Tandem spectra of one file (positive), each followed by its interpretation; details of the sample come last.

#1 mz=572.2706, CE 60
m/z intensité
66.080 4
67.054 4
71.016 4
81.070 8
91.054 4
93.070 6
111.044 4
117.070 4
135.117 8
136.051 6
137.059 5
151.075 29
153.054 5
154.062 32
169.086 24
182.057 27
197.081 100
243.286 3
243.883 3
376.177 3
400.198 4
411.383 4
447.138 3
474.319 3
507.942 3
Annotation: Ion formula probably C27H42NO12+.
Peak formulas, by exact mass: 67.054 C5H7+; 81.070 C6H9+; 91.054 C7H7+; 93.070 C7H9+; 135.117 C10H15+; 137.059 C8H9O2+; 151.075 C9H11O2+; 153.054 C8H9O3+; 154.062 C8H10O3+•; 169.086 C9H13O3+; 182.057 C9H10O4+•; 197.081 C10H13O4+; 400.198 C19H30NO8+ loss of C8H12O4

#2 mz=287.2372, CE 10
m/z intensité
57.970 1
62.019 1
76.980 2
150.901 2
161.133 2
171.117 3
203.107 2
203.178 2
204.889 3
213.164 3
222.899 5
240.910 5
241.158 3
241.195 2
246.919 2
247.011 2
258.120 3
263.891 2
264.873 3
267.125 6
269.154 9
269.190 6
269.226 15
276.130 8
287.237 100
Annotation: C20H31O+; most likely C20H30O as [M+H]+. No structure assigned.

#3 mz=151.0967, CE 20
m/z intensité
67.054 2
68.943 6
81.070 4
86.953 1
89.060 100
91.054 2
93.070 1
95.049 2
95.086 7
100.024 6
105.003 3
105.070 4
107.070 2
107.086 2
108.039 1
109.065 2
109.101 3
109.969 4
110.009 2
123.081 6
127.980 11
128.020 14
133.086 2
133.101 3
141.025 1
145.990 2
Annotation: [M+H]+ of C6H14O4, probably Triethylene glycol, OCCOCCOCCO. Likely class: Organooxygen compounds.
Peak formulas, by exact mass: 89.060 C4H9O2+ from *CCOCCO
Structure candidates for C6H14O4 [M+H]+, most likely first: Triethylene glycol, OCCOCCOCCO 0.79; something else 0.21

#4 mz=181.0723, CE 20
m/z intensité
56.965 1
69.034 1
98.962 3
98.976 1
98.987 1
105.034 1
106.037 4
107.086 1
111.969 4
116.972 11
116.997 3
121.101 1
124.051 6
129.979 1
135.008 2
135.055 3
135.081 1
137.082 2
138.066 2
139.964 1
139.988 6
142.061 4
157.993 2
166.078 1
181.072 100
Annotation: Composition C7H9N4O2+; not identified further.

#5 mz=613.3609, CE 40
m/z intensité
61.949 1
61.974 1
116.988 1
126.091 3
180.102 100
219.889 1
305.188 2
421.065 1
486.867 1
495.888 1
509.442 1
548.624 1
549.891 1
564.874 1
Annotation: Ion formula probably C33H49N4O7+. A better scan would help confirm this.
Peak formulas, by exact mass: 180.102 C10H14NO2+

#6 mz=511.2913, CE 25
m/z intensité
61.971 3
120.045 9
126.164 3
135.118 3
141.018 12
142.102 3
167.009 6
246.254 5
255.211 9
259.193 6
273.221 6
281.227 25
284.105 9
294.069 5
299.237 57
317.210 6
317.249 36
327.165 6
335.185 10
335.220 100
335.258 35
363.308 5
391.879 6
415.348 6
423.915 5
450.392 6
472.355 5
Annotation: Ion formula probably C27H43O9+.
Peak formulas, by exact mass: 141.018 C6H5O4+; 255.211 C19H27+; 273.221 C19H29O+; 281.227 C21H29+; 299.237 C21H31O+; 317.249 C21H33O2+ loss of C6H10O7; 327.165 C13H27O9+ loss of C14H16; 335.258 C21H35O3+ loss of C6H8O6
Structure candidates for C27H42O9 [M+H]+, most likely first: 17alpha-hydroxypregnanolone glucuronide, CC(=O)C1(O)CCC2C3CCC4CC(OC5OC(C(=O)O)C(O)C(O)C5O)CCC4(C)C3CCC21C 0.10; CC12CCC(O)CC1CCC1C2CCC2(C)C(C(=O)COC3OC(C(=O)O)C(O)C(O)C3O)CCC12 0.09; something else 0.81

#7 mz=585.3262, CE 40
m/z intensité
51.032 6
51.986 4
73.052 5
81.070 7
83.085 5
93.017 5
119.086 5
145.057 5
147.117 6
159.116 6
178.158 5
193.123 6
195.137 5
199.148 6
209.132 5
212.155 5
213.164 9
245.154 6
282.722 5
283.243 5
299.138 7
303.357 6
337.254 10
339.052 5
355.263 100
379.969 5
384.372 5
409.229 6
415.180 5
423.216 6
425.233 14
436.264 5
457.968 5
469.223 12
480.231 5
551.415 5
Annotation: Small ions: 147.117 C11H15+, 119.086 C9H11+, 81.070 C6H9+. Formula: undetermined. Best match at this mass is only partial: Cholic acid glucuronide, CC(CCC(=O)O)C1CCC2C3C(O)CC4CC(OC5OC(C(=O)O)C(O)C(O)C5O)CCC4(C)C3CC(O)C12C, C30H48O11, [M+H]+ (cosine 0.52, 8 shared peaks).

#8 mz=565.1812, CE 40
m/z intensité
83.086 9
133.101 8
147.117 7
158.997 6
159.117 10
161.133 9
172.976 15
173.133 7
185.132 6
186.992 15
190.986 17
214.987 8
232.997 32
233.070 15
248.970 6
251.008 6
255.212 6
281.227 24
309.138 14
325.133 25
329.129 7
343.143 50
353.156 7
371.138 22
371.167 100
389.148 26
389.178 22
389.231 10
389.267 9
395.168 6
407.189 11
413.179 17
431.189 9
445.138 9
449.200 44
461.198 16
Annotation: Mass differences fit C6H8O6 to 389.148. Small ions: 173.133 C13H17+, 161.133 C12H17+, 159.117 C12H15+, 147.117 C11H15+, 133.101 C10H13+, 83.086 C6H11+. Formula: undetermined. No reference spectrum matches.

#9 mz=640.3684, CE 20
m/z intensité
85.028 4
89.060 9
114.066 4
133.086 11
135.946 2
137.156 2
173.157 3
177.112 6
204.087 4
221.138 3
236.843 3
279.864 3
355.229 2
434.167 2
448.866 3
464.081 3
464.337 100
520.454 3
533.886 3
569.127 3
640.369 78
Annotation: Mass differences fit C6H8O6 to 464.337. Small ions: 133.086 C6H13O3+, 89.060 C4H9O2+. Formula: undetermined. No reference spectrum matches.

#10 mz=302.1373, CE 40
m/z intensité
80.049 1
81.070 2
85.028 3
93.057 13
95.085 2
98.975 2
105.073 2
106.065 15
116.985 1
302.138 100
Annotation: Small ions: 85.028 C4H5O2+, 81.070 C6H9+, 80.049 C5H6N+. Formula: undetermined. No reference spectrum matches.

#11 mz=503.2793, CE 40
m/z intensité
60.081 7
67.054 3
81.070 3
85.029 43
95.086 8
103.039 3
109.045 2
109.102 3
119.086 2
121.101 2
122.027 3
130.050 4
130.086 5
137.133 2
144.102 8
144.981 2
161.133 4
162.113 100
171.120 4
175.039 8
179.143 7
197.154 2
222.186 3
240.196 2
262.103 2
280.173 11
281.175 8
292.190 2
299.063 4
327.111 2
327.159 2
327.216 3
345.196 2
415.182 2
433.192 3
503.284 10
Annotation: Ion formula probably C24H43N2O7S+.
Peak formulas, by exact mass: 60.081 C3H10N+; 85.029 C4H5O2+; 95.086 C7H11+; 130.050 C5H8NO3+; 130.086 C6H12NO2+; 144.102 C7H14NO2+; 162.113 C7H16NO3+; 171.120 C10H19S+; 175.039 C10H7O3+; 179.143 C12H19O+; 280.173 C16H26NOS+; 281.175 C16H25O4+; 503.284 C24H43N2O7S+ precursor
Structure candidates for C24H42N2O7S [M+H]+, most likely first: CCCCCCCC=CC(CC(=O)OC(CC(=O)[O-])C[N+](C)(C)C)SCC(NC(C)=O)C(=O)O (in silico) 0.10; CCCCCCCC=CC(CC(=O)OC(CCC(=O)[O-])[N+](C)(C)C)SCC(NC(C)=O)C(=O)O (in silico) 0.04; something else 0.86

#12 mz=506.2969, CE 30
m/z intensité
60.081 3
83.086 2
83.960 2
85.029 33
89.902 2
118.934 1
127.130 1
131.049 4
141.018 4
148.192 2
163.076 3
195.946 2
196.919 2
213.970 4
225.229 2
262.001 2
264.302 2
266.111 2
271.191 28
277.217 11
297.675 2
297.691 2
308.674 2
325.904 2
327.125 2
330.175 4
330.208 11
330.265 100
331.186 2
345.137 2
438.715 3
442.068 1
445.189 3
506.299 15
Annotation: Ion formula probably C24H44NO10+. A better scan would help confirm this.
Peak formulas, by exact mass: 85.029 C4H5O2+; 131.049 C9H7O+; 271.191 C15H27O4+; 277.217 C18H29O2+; 330.265 C18H36NO4+ loss of C6H8O6; 506.299 C24H44NO10+ precursor

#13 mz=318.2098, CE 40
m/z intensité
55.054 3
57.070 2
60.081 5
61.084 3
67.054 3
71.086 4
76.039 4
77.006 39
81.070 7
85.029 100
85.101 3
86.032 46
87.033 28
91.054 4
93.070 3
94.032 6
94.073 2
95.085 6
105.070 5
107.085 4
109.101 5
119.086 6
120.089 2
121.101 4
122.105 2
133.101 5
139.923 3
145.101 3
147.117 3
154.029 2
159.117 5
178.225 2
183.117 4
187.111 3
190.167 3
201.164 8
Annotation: Composition C16H32NO3S+; not identified further. A better scan would help confirm this.
Peak formulas, by exact mass: 60.081 C3H10N+; 71.086 C5H11+; 76.039 C2H6NO2+; 77.006 C2H5OS+; 81.070 C6H9+; 85.029 C4H5O2+; 91.054 C7H7+; 94.032 C2H8NOS+; 95.085 C7H11+; 105.070 C8H9+; 109.101 C8H13+; 119.086 C9H11+ loss of C7H21NO3S; 121.101 C9H13+ loss of C7H19NO3S; 133.101 C10H13+ loss of C6H19NO3S; 159.117 C12H15+ loss of C4H17NO3S; 201.164 C15H21+ loss of CH11NO3S

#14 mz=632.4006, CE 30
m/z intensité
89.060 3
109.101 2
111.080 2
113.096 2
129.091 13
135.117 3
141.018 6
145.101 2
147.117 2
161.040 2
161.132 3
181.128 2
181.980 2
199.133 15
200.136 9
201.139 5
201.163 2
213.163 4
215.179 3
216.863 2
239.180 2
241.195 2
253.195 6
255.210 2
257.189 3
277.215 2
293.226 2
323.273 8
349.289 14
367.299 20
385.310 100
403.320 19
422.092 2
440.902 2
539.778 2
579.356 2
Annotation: Ion formula probably C32H58NO11+. Much of the strong signal is not assigned to this ion.

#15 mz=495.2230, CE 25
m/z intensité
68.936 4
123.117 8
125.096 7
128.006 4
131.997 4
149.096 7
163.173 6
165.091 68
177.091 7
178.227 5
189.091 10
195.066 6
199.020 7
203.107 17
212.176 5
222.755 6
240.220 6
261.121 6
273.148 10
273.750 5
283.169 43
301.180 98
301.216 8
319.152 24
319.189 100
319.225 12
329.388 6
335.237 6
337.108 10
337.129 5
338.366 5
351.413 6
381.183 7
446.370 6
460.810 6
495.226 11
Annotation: C25H35O10+; most likely C25H34O10 as [M+H]+. No structure assigned.
Peak formulas, by exact mass: 123.117 C9H15+; 125.096 C8H13O+; 149.096 C10H13O+; 165.091 C10H13O2+; 177.091 C11H13O2+; 189.091 C12H13O2+; 195.066 C10H11O4+; 203.107 C13H15O2+; 273.148 C17H21O3+; 283.169 C19H23O2+; 301.180 C19H25O3+ loss of C6H10O7; 301.216 C20H29O2+ loss of C5H6O8; 337.129 C17H21O7+ loss of C8H14O3; 495.226 C25H35O10+ precursor

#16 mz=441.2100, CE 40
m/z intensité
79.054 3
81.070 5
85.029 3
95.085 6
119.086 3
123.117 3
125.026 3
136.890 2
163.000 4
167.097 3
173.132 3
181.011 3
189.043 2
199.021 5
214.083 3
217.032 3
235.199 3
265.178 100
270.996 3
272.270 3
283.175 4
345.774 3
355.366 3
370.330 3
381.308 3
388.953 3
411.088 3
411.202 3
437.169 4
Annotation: Ion formula probably C20H34NaO9+.
Peak formulas, by exact mass: 81.070 C6H9+; 95.085 C7H11+; 199.021 C6H8NaO6+; 265.178 C14H26NaO3+ loss of C6H8O6

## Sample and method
Species named by the depositors: Homo sapiens
Title: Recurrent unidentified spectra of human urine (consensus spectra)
